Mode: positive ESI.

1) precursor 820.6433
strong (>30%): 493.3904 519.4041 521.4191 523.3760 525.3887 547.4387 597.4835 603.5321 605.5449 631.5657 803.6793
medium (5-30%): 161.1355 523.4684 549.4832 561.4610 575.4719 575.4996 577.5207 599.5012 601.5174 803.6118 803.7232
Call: Tentative composition C52H86NO6+. RT = 532 s.
Peaks: 493.3904 C30H53O5+; 519.4041 C32H55O5+; 521.4191 C32H57O5+; 523.3760 C34H51O4+; 547.4387 C34H59O5+; 577.5207 C37H69O4+; 599.5012 C39H67O4+; 601.5174 C39H69O4+; 603.5321 C39H71O4+; 631.5657 C41H75O4+ (loss of C11H11NO2)

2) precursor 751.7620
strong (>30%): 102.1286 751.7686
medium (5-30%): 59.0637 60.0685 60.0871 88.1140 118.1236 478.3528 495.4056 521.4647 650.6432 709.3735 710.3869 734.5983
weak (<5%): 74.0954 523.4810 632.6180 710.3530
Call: Low-mass fragments fit 118.1236 C6H16NO+, 102.1286 C6H16N+, 74.0954 C4H12N+. RT = 534 s

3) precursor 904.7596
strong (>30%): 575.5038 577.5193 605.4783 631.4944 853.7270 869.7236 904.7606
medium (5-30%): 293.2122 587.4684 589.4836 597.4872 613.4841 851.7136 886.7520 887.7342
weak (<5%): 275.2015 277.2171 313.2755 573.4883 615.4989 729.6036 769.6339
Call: Tentative composition C55H102NO8+. RT = 537 s.
Peaks: 277.2171 C18H29O2+; 293.2122 C18H29O3+; 573.4883 C37H65O4+; 575.5038 C37H67O4+; 577.5193 C37H69O4+; 587.4684 C37H63O5+; 589.4836 C37H65O5+; 605.4783 C37H65O6+; 615.4989 C39H67O5+; 631.4944 C39H67O6+; 729.6036 C46H81O6+ (loss of C9H21NO2); 851.7136 C55H95O6+ (loss of 2 H2O + NH3); 869.7236 C55H97O7+ (loss of H2O + NH3); 886.7520 C55H100NO7+ (loss of H2O); 887.7342 C55H99O8+ (loss of NH3); 904.7606 C55H102NO8+ precursor

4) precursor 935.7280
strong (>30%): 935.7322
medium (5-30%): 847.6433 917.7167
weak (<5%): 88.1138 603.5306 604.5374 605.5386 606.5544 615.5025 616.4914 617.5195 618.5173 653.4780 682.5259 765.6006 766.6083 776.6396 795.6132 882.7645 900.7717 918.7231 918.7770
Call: Tentative composition C57H100NaO8+. RT = 540 s.
Peaks: 603.5306 C37H72NaO4+; 615.5025 C39H67O5+; 617.5195 C39H69O5+; 847.6433 C52H88NaO7+ (loss of C5H12O); 917.7167 C57H98NaO7+ (loss of H2O); 935.7322 C57H100NaO8+ precursor

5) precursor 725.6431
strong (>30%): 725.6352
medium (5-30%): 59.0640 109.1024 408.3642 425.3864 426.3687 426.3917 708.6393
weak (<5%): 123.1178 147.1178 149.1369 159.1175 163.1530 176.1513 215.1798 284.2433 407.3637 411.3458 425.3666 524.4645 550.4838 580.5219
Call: Low-mass fragments fit 159.1175 C12H15+, 147.1178 C11H15+, 123.1178 C9H15+, 109.1024 C8H13+. RT = 546 s

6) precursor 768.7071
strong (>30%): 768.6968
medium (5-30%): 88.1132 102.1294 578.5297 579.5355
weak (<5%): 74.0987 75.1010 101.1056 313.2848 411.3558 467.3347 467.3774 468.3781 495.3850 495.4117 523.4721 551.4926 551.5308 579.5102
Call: Tentative composition C47H94NO6+. A better scan would help confirm this. RT = 546 s

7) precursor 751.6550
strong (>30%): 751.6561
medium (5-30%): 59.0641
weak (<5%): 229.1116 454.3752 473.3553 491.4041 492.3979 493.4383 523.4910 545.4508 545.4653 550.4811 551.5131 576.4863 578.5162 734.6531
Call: Tentative composition C45H87N2O6+. This ion alone may not settle the call. RT = 548 s

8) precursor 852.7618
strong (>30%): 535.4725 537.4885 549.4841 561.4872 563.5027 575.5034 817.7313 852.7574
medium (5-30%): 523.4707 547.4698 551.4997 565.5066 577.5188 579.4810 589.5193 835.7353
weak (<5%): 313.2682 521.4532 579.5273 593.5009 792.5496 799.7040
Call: Precursor loses NH3 to 835.7353, H2O + NH3 to 817.7313. RT = 549 s

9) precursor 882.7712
strong (>30%): 882.7643
medium (5-30%): 551.5041 575.5009 591.4973
weak (<5%): 263.2339 313.2740 339.2858 467.3810 547.4677 563.4709 577.5165 579.5328 598.4916 599.5035 600.5058 603.5252 604.5392 691.5848 705.5971 847.7546 864.7559 865.6796
Call: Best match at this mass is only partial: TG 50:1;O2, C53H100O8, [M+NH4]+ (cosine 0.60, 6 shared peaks). RT = 559 s

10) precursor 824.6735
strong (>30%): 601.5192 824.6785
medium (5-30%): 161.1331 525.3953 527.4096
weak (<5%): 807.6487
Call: Tentative composition C52H90NO6+. RT = 561 s.
Peaks: 161.1331 C12H17+; 525.3953 C34H53O4+; 527.4096 C34H55O4+; 601.5192 C39H69O4+; 824.6785 C52H90NO6+ precursor

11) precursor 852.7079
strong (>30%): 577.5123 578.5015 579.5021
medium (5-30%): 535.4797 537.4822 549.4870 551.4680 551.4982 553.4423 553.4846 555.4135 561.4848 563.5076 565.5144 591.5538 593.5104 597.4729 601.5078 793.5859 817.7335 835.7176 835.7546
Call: Tentative composition C54H94NO6+. A better scan would help confirm this. RT = 561 s

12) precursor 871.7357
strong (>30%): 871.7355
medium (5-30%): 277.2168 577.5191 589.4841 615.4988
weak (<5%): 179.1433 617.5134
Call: Tentative composition C55H99O7+. RT = 562 s.
Peaks: 179.1433 C12H19O+; 277.2168 C18H29O2+; 577.5191 C37H69O4+; 589.4841 C37H65O5+; 615.4988 C39H67O5+; 871.7355 C55H99O7+ precursor

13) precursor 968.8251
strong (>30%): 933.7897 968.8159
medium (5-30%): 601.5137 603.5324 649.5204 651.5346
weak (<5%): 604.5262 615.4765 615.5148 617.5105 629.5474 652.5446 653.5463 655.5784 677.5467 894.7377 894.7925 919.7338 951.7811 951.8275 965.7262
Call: Tentative composition C61H108NO7+. The selected precursor is its M+2 isotope peak. RT = 562 s

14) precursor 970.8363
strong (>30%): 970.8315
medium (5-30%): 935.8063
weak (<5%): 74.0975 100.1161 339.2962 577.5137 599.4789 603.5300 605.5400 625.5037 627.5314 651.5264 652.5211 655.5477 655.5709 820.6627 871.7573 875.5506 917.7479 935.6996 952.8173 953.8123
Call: Precursor loses NH3 to 953.8123, H2O + NH3 to 935.8063. Low-mass fragments fit 74.0975 C4H12N+. RT = 562 s

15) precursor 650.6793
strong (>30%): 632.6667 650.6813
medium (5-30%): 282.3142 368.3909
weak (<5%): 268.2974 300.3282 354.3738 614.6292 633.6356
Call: Ion C43H88NO2+, likely [M+H]+ of C43H87NO2; structure open. RT = 563 s

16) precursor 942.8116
strong (>30%): 907.7678 942.8029
medium (5-30%): 577.5196 599.4998 601.5144 625.5145 627.5283 643.5248 645.5438 651.5295 925.7762
weak (<5%): 313.2505 597.4822 603.5336 615.4958 617.5148 621.5378 629.5414 647.5533 668.5341 669.5342 924.7556
Call: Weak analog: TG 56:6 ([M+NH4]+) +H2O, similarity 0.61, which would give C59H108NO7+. RT = 568 s

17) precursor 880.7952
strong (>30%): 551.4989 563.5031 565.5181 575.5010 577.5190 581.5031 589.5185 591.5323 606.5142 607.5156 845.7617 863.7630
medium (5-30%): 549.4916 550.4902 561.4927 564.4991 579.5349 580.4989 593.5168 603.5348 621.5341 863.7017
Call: Tentative composition C54H106NO7+. Confidence 0.80. RT = 570 s.
Peaks: 549.4916 C35H65O4+; 563.5031 C36H67O4+; 564.4991 C35H66NO4+; 565.5181 C36H69O4+; 577.5190 C37H69O4+; 579.5349 C37H71O4+; 580.4989 C35H66NO5+; 591.5323 C38H71O4+; 593.5168 C37H69O5+; 607.5156 C37H69NO5+•; 621.5341 C38H71NO5+•; 845.7617 C54H101O6+ (loss of H2O + NH3)

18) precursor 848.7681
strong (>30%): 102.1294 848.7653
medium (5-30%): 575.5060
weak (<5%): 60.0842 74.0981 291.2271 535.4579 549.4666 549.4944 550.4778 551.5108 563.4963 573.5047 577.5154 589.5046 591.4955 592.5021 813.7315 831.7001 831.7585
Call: Tentative composition C53H102NO6+. A better scan would help confirm this. RT = 572 s

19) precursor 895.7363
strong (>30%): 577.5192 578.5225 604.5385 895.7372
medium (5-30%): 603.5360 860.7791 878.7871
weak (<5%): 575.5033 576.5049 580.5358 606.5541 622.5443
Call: Tentative composition C55H100NaO7+. RT = 572 s

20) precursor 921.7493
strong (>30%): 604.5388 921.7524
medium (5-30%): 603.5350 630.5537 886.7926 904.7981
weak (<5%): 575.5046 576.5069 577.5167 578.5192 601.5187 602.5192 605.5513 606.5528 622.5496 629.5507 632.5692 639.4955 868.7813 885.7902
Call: Tentative composition C57H102NaO7+. RT = 573 s

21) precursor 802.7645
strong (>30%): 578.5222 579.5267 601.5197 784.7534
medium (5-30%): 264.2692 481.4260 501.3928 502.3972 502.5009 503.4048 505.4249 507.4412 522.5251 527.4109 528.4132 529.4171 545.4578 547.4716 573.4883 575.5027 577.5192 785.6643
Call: Precursor loses H2O to 784.7534. RT = 574 s

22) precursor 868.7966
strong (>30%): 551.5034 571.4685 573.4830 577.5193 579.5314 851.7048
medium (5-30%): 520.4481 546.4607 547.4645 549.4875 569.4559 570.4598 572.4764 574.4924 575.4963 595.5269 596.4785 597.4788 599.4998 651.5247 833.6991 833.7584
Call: Tentative composition C53H106NO7+. This spectrum alone may not be enough to confirm it. RT = 574 s

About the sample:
Sample metadata: method: positive ion mode; run type: pooled QC
Title: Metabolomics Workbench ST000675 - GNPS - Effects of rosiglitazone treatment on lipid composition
